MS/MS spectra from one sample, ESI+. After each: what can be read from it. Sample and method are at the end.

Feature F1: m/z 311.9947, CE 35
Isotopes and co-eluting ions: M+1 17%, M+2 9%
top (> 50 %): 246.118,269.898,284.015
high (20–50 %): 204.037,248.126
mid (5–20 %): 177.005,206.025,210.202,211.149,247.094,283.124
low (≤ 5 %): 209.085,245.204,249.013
Likely inorganic or metal-containing ion. This scan alone may not settle the call. (p = 0.78). Observed at 6.1 min.

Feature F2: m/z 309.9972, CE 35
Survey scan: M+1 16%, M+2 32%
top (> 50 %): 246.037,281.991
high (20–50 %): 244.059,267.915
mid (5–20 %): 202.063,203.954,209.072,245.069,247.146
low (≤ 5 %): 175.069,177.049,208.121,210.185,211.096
Likely inorganic or metal-containing ion. This scan alone may not settle the call. (p = 0.78). Observed at 6.1 min.

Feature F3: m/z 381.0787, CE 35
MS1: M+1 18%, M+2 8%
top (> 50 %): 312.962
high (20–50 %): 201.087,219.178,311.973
Likely inorganic or metal-containing ion. This scan alone may not settle the call. (p = 0.78). Observed at 6.5 min.

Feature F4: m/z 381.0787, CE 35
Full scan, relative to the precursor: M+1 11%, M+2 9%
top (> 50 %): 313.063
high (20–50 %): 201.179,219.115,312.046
Likely inorganic or metal-containing ion. This scan alone may not settle the call. (p = 0.78). Observed at 6.4 min.

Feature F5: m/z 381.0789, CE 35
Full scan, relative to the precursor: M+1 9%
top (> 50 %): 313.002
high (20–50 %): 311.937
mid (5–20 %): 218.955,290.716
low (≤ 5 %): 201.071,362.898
Likely inorganic or metal-containing ion. This scan alone may not settle the call. (p = 0.78). Observed at 6.3 min.

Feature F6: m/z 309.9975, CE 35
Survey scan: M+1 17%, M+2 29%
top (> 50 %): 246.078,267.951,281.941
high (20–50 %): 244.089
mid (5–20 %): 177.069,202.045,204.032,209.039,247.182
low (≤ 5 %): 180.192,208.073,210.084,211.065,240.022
Likely inorganic or metal-containing ion. This scan alone may not settle the call. (p = 0.78). Observed at 6.2 min.

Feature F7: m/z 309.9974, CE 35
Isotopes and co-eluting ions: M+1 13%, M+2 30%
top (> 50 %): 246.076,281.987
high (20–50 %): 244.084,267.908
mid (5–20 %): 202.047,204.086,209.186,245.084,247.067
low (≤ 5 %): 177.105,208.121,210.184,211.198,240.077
Likely inorganic or metal-containing ion. This scan alone may not settle the call. (p = 0.78). Observed at 6.1 min.

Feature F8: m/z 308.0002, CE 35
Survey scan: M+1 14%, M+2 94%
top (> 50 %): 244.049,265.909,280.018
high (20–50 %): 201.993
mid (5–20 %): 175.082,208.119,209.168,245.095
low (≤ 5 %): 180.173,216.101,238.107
Likely inorganic or metal-containing ion. This scan alone may not settle the call. (p = 0.78). Observed at 6.1 min.

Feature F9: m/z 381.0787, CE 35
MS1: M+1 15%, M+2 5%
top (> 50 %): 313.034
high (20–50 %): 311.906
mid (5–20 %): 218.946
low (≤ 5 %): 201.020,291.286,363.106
Likely inorganic or metal-containing ion. This scan alone may not settle the call. (p = 0.78). Observed at 6.3 min.

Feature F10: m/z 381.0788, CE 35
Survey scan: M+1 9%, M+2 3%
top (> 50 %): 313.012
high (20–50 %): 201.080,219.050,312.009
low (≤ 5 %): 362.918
Likely inorganic or metal-containing ion. This scan alone may not settle the call. (p = 0.78). Observed at 6.5 min.

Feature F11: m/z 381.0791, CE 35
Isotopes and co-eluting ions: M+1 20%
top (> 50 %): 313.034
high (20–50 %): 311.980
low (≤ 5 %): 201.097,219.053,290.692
Likely inorganic or metal-containing ion. This scan alone may not settle the call. (p = 0.78). Observed at 6.7 min.

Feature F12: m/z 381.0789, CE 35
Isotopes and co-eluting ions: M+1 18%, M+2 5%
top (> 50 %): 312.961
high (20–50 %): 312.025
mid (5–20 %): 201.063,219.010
Likely inorganic or metal-containing ion. This scan alone may not settle the call. (p = 0.78). Observed at 6.7 min.

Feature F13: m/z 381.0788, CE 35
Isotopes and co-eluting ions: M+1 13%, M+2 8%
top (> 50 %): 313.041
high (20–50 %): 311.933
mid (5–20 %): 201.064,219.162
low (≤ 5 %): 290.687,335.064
Likely inorganic or metal-containing ion. This scan alone may not settle the call. (p = 0.78). Observed at 6.6 min.

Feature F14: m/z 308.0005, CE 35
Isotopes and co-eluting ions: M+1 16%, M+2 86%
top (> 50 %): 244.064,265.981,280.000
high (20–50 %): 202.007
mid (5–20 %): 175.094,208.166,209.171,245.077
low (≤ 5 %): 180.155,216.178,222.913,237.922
Likely inorganic or metal-containing ion. This scan alone may not settle the call. (p = 0.78). Observed at 6.1 min.

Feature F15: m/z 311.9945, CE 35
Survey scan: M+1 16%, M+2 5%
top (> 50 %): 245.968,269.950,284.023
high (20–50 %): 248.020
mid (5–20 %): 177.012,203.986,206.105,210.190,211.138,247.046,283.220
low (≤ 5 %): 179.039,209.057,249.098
Likely inorganic or metal-containing ion. This scan alone may not settle the call. (p = 0.78). Observed at 6.1 min.

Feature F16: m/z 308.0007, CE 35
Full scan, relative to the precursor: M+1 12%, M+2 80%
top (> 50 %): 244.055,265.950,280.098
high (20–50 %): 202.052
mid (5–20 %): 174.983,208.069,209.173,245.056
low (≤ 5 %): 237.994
Likely inorganic or metal-containing ion. This scan alone may not settle the call. (p = 0.78). Observed at 6.2 min.

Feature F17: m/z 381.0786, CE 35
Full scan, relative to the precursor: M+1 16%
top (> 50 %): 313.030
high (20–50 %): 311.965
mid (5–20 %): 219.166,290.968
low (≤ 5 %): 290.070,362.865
Likely inorganic or metal-containing ion. This scan alone may not settle the call. (p = 0.78). Observed at 6.2 min.

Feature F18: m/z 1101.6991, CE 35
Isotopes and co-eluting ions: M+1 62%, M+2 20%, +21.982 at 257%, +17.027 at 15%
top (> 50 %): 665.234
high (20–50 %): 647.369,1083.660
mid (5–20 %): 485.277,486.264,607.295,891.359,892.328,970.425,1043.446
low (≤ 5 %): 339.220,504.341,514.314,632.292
[M+H]+ of C60H92N8O11; a weak lead is Aureobasidin A, CCC(C)C1NC(=O)C2CCCN2C(=O)C(Cc2ccccc2)N(C)C(=O)C(Cc2ccccc2)NC(=O)C(C(C)C)N(C)C(=O)C(C(C)CC)OC(=O)C(C(C)(C)O)N(C)C(=O)C(CC(C)C)NC(=O)C(C(C)C)N(C)C1=O or something close to it. (p = 0.62). Observed at 6.1 min.
Possible structures for C60H92N8O11 [M+H]+ (probability): Aureobasidin A, CCC(C)C1NC(=O)C2CCCN2C(=O)C(Cc2ccccc2)N(C)C(=O)C(Cc2ccccc2)NC(=O)C(C(C)C)N(C)C(=O)C(C(C)CC)OC(=O)C(C(C)(C)O)N(C)C(=O)C(CC(C)C)NC(=O)C(C(C)C)N(C)C1=O 62% | none of these 38%
Peaks: 665.234 C30H33N8O10+ | 339.220 C20H27N4O+

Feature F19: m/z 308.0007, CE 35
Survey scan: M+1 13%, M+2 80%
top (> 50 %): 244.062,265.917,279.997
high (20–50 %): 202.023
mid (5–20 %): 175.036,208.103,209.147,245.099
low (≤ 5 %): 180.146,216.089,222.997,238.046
Likely inorganic or metal-containing ion. This scan alone may not settle the call. (p = 0.78). Observed at 6.1 min.

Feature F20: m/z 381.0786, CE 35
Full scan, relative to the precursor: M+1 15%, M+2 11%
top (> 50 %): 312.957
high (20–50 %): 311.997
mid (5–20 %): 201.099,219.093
Likely inorganic or metal-containing ion. This scan alone may not settle the call. (p = 0.78). Observed at 6.7 min.

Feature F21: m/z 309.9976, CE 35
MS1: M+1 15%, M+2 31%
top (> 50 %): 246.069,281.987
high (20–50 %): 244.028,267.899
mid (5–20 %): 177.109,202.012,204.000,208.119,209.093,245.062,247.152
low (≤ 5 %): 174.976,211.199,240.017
Likely inorganic or metal-containing ion. This scan alone may not settle the call. (p = 0.78). Observed at 6.1 min.

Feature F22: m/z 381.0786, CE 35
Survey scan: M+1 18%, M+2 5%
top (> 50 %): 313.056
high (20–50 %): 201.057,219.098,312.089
Likely inorganic or metal-containing ion. This scan alone may not settle the call. (p = 0.78). Observed at 6.4 min.

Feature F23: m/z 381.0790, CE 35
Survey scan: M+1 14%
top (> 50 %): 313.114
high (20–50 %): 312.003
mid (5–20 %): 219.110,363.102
Likely inorganic or metal-containing ion. This scan alone may not settle the call. (p = 0.78). Observed at 6.3 min.

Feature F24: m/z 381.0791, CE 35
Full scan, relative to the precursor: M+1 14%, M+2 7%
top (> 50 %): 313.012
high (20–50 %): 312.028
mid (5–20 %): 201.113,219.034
Likely inorganic or metal-containing ion. This scan alone may not settle the call. (p = 0.78). Observed at 6.6 min.

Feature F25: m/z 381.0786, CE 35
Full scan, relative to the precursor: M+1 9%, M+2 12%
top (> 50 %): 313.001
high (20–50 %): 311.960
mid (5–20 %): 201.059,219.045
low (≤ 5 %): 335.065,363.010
Likely inorganic or metal-containing ion. This scan alone may not settle the call. (p = 0.78). Observed at 6.7 min.

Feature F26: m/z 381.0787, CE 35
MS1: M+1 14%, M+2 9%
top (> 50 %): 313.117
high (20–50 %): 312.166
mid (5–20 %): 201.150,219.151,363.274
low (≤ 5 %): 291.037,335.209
Likely inorganic or metal-containing ion. This scan alone may not settle the call. (p = 0.78). Observed at 6.3 min.

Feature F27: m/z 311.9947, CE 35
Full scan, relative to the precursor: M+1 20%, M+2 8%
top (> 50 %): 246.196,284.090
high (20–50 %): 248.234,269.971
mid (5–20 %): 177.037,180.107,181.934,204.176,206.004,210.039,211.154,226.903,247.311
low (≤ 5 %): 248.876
Likely inorganic or metal-containing ion. This scan alone may not settle the call. (p = 0.78). Observed at 6.2 min.

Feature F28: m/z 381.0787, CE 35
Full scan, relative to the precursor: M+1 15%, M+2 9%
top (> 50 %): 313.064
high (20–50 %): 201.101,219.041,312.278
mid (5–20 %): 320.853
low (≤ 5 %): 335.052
Likely inorganic or metal-containing ion. This scan alone may not settle the call. (p = 0.78). Observed at 6.4 min.

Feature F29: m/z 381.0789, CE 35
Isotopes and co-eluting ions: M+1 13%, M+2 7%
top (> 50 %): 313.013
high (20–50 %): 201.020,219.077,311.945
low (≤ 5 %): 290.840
Likely inorganic or metal-containing ion. This scan alone may not settle the call. (p = 0.78). Observed at 6.5 min.

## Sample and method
Source given for the study: Brassica oleracea var. capitata
MS platform: LTQ-FT (Thermo Fisher Scientific)
Run details: organism: Brassica oleracea var. capitata; tissue: leaf; cultivar: Kanpachi
Data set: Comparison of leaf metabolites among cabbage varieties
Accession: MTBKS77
